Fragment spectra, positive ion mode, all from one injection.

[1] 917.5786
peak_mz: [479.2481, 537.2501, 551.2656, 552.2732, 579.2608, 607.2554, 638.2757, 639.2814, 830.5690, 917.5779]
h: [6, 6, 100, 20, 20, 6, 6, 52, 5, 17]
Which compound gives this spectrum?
Tentative composition C56H77N4O7+. Confidence 0.68. Observed at 663 s.
Peak formulas, by exact mass: 479.2481 C35H31N2+ | 537.2501 C32H33N4O4+ | 551.2656 C33H35N4O4+ | 579.2608 C34H35N4O5+ | 607.2554 C35H35N4O6+ | 639.2814 C36H39N4O7+ | 917.5779 C56H77N4O7+ precursor
Candidates for C56H76N4O7 [M+H]+, with the chance of each: C=Cc1c(C)c2cc3nc(c4c5nc(cc6[nH]c(cc1[nH]2)c(C)c6CC)C(C)=C5C(=O)OC4(OC)C(=O)OC)C(CCC(=O)OCC=C(C)CCCC(C)CCCC(C)CCCC(C)C)C3C 0.09 | C=Cc1c2[nH]c(c1C)C=C1N=C(C(=C(O)C(=O)OC)C3=NC(=CC4=NC(=C2)C(C)=C4CC)C(C)=C3C(=O)OC)C(CCC(=O)OCC=C(C)CCCC(C)CCCC(C)CCCC(C)C)C1C 0.06 | not listed 0.85

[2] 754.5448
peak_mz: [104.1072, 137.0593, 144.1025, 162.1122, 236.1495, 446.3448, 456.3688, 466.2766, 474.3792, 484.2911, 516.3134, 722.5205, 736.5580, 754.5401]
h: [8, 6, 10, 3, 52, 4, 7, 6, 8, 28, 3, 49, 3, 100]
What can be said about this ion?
Losses from the precursor: CH4O to 722.5205. Small ions: 144.1025 C7H14NO2+, 104.1072 C5H14NO+. No formula scored well. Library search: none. Observed at 662 s.

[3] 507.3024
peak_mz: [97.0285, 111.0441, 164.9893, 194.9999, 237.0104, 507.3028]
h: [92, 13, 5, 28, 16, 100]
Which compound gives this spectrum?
Small ions: 111.0441 C6H7O2+, 97.0285 C5H5O2+. No formula scored well. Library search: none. Observed at 663 s.

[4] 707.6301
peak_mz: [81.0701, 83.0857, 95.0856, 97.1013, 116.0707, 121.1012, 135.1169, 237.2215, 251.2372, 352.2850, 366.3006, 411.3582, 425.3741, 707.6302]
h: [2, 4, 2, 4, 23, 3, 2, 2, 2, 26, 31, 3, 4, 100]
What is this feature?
Candidate ion formulas, none certain: C43H83N2O5+ (score 0.65, explains 100%). Under C43H83N2O5+: main product ions: 425.3741 C25H49N2O3+, 411.3582 C24H47N2O3+, 366.3006 C22H40NO3+, 352.2850 C21H38NO3+, 251.2372 C17H31O+, 237.2215 C16H29O+, 135.1169 C10H15+, 121.1012 C9H13+, 116.0707 C5H10NO2+, 97.1013 C7H13+, 95.0856 C7H11+, 83.0857 C6H11+, 81.0701 C6H9+. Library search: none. Observed at 659 s.

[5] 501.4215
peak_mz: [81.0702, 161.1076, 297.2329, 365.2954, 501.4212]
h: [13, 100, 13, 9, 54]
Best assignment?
Candidate ion formulas, none certain: C35H53N2+ (score 0.65, explains 100%). Under C35H53N2+: assigned ions: 365.2954 C25H37N2+, 297.2329 C20H29N2+, 161.1076 C10H13N2+, 81.0702 C6H9+. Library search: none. Observed at 656 s.

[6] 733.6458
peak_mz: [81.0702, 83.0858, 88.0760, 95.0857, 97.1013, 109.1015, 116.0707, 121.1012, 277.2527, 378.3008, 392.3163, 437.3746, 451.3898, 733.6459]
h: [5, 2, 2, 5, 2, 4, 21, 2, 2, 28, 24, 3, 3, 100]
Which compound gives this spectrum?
Tentative composition C45H85N2O5+. This scan alone may not settle the call. Confidence 0.75. Observed at 661 s.
Peak formulas, by exact mass: 81.0702 C6H9+ | 83.0858 C6H11+ | 88.0760 C4H10NO+ | 95.0857 C7H11+ | 97.1013 C7H13+ | 109.1015 C8H13+ | 116.0707 C5H10NO2+ | 121.1012 C9H13+ | 277.2527 C19H33O+ | 378.3008 C23H40NO3+ | 392.3163 C24H42NO3+ | 437.3746 C26H49N2O3+ | 451.3898 C27H51N2O3+ | 733.6459 C45H85N2O5+ precursor

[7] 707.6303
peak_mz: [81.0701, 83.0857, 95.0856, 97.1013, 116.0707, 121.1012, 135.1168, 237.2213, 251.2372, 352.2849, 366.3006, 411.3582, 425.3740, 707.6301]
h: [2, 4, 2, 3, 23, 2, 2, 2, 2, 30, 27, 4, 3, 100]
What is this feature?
Candidate ion formulas, none certain: C43H83N2O5+ (score 0.63, explains 100%). Under C43H83N2O5+: fragments: 425.3740 C25H49N2O3+, 411.3582 C24H47N2O3+, 366.3006 C22H40NO3+, 352.2849 C21H38NO3+, 251.2372 C17H31O+, 237.2213 C16H29O+, 135.1168 C10H15+, 121.1012 C9H13+, 116.0707 C5H10NO2+, 97.1013 C7H13+, 95.0856 C7H11+, 83.0857 C6H11+, 81.0701 C6H9+. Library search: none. Observed at 665 s.

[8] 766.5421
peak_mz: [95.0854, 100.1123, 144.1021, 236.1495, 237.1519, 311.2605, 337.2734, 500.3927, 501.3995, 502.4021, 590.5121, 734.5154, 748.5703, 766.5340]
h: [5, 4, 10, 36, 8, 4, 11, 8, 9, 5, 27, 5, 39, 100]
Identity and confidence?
Losses from the precursor: CH4O to 734.5154, C6H8O6 to 590.5121. Small ions: 144.1021 C7H14NO2+, 100.1123 C6H14N+, 95.0854 C7H11+. No formula scored well. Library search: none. Observed at 661 s.

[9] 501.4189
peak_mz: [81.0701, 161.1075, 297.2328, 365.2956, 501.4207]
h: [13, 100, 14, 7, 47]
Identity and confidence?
Small ions: 161.1075 C10H13N2+, 81.0701 C6H9+. Candidate ion formulas, none certain: C35H53N2+ (score 0.20, explains 95%). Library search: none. Observed at 662 s.

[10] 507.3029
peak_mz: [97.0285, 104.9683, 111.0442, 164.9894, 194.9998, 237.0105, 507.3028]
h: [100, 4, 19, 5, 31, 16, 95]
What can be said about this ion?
Small ions: 111.0442 C6H7O2+, 97.0285 C5H5O2+. No formula scored well. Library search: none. Observed at 658 s.

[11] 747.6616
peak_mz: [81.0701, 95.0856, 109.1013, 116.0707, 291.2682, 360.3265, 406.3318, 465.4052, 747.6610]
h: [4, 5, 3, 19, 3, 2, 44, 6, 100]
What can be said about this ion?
Small ions: 116.0707 C5H10NO2+, 109.1013 C8H13+, 95.0856 C7H11+, 81.0701 C6H9+. Candidate ion formulas, none certain: C46H87N2O5+ (score 0.41, explains 100%). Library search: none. Observed at 660 s.

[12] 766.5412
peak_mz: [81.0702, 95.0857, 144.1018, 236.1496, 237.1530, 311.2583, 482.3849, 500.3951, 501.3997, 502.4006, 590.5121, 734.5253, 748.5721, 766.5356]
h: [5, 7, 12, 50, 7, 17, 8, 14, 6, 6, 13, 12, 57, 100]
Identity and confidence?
Small ions: 144.1018 C7H14NO2+, 95.0857 C7H11+, 81.0702 C6H9+. No formula scored well. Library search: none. Observed at 659 s.

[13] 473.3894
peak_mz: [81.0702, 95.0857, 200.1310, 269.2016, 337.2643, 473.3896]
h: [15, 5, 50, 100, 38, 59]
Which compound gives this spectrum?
Candidate ion formulas, none certain: C33H49N2+ (score 0.89, explains 100%). Under C33H49N2+: main product ions: 337.2643 C23H33N2+, 269.2016 C18H25N2+, 95.0857 C7H11+, 81.0702 C6H9+. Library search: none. Observed at 656 s.

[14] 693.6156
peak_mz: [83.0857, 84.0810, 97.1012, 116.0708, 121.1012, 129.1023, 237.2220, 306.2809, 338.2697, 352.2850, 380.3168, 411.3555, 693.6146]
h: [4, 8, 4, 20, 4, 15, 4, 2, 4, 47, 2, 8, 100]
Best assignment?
Ion C42H81N2O5+, likely [M+H]+ of C42H80N2O5; structure open. Likely class: Carboxylic acids and derivatives. Confidence 0.88. Observed at 660 s.
Peak formulas, by exact mass: 83.0857 C6H11+ | 84.0810 C5H10N+ | 97.1012 C7H13+ | 116.0708 C5H10NO2+ | 121.1012 C9H13+ | 129.1023 C6H13N2O+ | 237.2220 C16H29O+ | 338.2697 C20H36NO3+ | 352.2850 C21H38NO3+ | 380.3168 C23H42NO3+ | 693.6146 C42H81N2O5+ precursor
Candidates for C42H80N2O5 [M+H]+, with the chance of each: CCCCCCCCC=CCCCCCCCC(=O)OC(CCCCCCCCCC)CCCCCCCC(=O)NC(CCCN)C(=O)O 0.14 | CCCCCCCCC=CCCCCCCCC(=O)OC(CCCCCCCCCCCCCCCC)CC(=O)NC(CCCN)C(=O)O (in silico) 0.07 | CCCCCCCCCCCCCCCC(CC(=O)NC(CCCN)C(=O)O)OC(=O)CCCCCCCCCC1CC1CCCCCC 0.05 | not listed 0.74

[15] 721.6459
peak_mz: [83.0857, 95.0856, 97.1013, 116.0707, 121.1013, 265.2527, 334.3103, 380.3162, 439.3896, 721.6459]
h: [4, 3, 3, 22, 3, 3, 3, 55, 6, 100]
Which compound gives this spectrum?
Candidate ion formulas, none certain: C44H85N2O5+ (score 0.58, explains 100%). Under C44H85N2O5+: peaks explained: 439.3896 C26H51N2O3+, 380.3162 C23H42NO3+, 334.3103 C22H40NO+, 265.2527 C18H33O+, 121.1013 C9H13+, 116.0707 C5H10NO2+, 97.1013 C7H13+, 95.0856 C7H11+, 83.0857 C6H11+. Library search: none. Observed at 659 s.

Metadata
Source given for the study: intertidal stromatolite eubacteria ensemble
Instrument: Q Exactive
Preparation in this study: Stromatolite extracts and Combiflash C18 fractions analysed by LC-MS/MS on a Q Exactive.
Setting: intertidal pool
Flag: 7
Material: stromatolite
Title: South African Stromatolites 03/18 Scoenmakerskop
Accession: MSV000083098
